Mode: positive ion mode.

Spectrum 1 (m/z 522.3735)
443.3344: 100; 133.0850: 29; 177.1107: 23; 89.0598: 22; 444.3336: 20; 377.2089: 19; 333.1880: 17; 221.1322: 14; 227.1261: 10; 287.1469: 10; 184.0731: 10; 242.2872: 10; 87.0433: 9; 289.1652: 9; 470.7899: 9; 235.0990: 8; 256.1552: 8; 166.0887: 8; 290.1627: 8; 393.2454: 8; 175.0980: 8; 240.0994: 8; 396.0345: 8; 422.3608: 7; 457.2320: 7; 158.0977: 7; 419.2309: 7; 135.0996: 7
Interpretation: By mass alone: 89.0598 C4H9O2+, 87.0433 C4H7O2+. It comes off at 369 s.

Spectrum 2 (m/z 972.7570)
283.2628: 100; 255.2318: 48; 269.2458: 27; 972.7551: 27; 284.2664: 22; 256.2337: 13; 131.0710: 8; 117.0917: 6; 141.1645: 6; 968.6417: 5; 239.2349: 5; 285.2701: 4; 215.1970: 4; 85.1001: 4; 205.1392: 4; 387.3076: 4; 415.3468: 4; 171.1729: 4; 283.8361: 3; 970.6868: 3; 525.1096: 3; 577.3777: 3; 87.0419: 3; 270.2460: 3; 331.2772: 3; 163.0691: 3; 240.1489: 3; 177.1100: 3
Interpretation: By mass alone: 141.1645 C10H21+, 131.0710 C6H11O3+, 117.0917 C6H13O2+. It comes off at 552 s.

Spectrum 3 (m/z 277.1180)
120.0799: 100 "C8H10N+"; 103.0541: 23 "C8H7+"; 184.0753: 14 "C12H10NO+"; 121.0829: 13; 225.0914: 13; 117.0665: 12 "C4H9N2O2+"; 166.0881: 11; 115.0520: 11; 93.0711: 9; 136.0601: 9 "C4H10NO4+"; 167.0707: 8 "C9H11O3+"; 135.1145: 8; 249.1160: 7; 140.0735: 7; 96.0538: 7; 240.0687: 7; 120.1059: 7; 182.1187: 7; 213.0987: 7; 168.0566: 6; 104.0540: 6; 131.0544: 6; 168.0813: 6 "C12H10N+"; 204.0682: 6; 130.0755: 6; 161.0926: 6 "C6H13N2O3+"; 84.0413: 6; 107.0481: 6
Interpretation: Best ion formula, uncertain: C14H17N2O4+. Class: Carboxylic acids and derivatives. It comes off at 156 s.
Ranked candidates for C14H18N2O5 [M+H-H2O]+: 0.26 Glutamylphenylalanine, NC(CCC(=O)NC(Cc1ccccc1)C(=O)O)C(=O)O | 0.74 other

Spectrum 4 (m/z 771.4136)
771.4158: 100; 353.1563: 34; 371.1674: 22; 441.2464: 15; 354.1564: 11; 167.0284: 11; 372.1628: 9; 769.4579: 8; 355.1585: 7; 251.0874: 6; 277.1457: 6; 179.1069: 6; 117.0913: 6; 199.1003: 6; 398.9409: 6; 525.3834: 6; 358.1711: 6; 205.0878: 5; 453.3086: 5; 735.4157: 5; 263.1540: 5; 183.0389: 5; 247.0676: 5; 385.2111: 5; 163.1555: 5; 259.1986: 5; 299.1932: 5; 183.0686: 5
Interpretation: By mass alone: 163.1555 C6H19N4O+, 117.0913 C6H13O2+. It comes off at 430 s.

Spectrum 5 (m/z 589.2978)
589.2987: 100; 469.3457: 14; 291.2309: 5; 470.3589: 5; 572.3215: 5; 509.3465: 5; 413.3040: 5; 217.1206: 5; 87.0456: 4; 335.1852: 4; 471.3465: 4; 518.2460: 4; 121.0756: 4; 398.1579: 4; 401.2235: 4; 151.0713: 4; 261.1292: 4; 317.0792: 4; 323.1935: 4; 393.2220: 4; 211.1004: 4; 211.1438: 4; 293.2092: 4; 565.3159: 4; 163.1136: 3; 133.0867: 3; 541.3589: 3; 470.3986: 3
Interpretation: By mass alone: 133.0867 C6H13O3+, 121.0756 C7H9N2+. It comes off at 384 s.

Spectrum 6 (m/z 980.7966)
283.2633: 100 "C18H35O2+"; 311.2939: 93 "C20H39O2+"; 312.2985: 34; 284.2648: 26; 980.7996: 18 "precursor"; 313.2996: 6; 133.0896: 3; 267.2706: 3; 109.1007: 3; 233.1670: 3; 309.2758: 3; 355.3141: 3; 429.0912: 3; 327.2869: 2; 599.4575: 2; 415.3307: 2; 399.1992: 2; 433.3465: 2; 239.2407: 2; 281.2444: 2; 402.2569: 2; 135.1029: 2; 308.3315: 2; 592.3793: 2; 117.0893: 2; 328.2888: 2; 478.0683: 2; 786.5735: 2
Interpretation: [M+NH4]+ of C54H106O13; a weak lead is CCCCCCCCCCCCCCCCCC(=O)OCCOCCOCCOCCOCCOCCOCCOCCOCCOCCOC(=O)CCCCCCCCCCCCCCC or something close to it. Class: Glycerolipids. It comes off at 570 s.
Ranked candidates for C54H106O13 [M+NH4]+: 0.67 CCCCCCCCCCCCCCCCCC(=O)OCCOCCOCCOCCOCCOCCOCCOCCOCCOCCOC(=O)CCCCCCCCCCCCCCC | 0.33 other

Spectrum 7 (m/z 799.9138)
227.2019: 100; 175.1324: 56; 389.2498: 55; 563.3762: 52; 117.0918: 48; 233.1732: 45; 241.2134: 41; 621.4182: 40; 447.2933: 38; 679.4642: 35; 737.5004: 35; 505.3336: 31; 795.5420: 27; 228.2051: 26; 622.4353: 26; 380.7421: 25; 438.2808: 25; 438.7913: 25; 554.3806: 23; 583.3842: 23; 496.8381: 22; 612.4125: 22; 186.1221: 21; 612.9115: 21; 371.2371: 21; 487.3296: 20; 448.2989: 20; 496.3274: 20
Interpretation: By mass alone: 117.0918 C6H13O2+. It comes off at 522 s.

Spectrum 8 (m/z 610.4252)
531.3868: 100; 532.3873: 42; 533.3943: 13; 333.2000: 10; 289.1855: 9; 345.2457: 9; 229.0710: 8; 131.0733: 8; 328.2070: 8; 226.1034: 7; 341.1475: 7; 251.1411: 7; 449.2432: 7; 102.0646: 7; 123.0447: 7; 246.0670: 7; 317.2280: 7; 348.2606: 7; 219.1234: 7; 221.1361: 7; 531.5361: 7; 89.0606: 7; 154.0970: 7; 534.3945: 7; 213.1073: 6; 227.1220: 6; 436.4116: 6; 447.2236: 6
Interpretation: By mass alone: 154.0970 C7H12N3O+, 123.0447 C7H7O2+, 89.0606 C4H9O2+. It comes off at 368 s.

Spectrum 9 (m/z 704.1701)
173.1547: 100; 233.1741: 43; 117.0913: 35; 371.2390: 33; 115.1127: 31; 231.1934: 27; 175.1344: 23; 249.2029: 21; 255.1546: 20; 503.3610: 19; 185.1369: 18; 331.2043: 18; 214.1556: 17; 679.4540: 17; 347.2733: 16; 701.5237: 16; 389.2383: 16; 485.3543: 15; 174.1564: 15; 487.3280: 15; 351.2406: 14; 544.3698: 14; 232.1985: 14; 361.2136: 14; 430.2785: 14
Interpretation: By mass alone: 173.1547 C10H21O2+, 115.1127 C7H15O+. It comes off at 583 s.

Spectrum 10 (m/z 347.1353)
153.0541: 100 "C8H9O3+"; 185.0800: 89 "C9H13O4+"; 211.0757: 62 "C14H11O2+"; 154.0607: 45; 125.0587: 38; 170.0564: 17 "C8H10O4+•"; 110.0371: 14 "C6H6O2+•"; 155.0641: 13; 139.0375: 13; 127.0390: 10 "C6H7O3+"; 85.0322: 10; 133.0919: 10; 233.0913: 10; 183.0804: 10 "C13H11O+"; 212.0753: 9; 166.0760: 9; 155.0320: 9; 111.0450: 9 "C6H7O2+"; 257.0956: 8; 225.0649: 7; 311.1356: 7; 111.0838: 7; 99.0442: 7 "C5H7O2+"; 156.0713: 7; 185.0568: 7; 126.0618: 7; 145.1051: 7; 153.0288: 7
Interpretation: Ion C15H23O9+, likely [M+H]+ of C15H22O9; structure open. It comes off at 137 s.

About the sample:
Sample origin: Homo sapiens
MS platform: maXis
Preparation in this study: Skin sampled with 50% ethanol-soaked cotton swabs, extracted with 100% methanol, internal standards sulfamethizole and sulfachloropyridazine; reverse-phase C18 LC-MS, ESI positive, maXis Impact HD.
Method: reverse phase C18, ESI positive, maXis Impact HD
Material: hand skin swab
Clinical group: transplant recipients, chronic illness
Extract: methanol 100%
Time: clinic visit
Treatment: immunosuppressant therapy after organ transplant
Side: Right
Project: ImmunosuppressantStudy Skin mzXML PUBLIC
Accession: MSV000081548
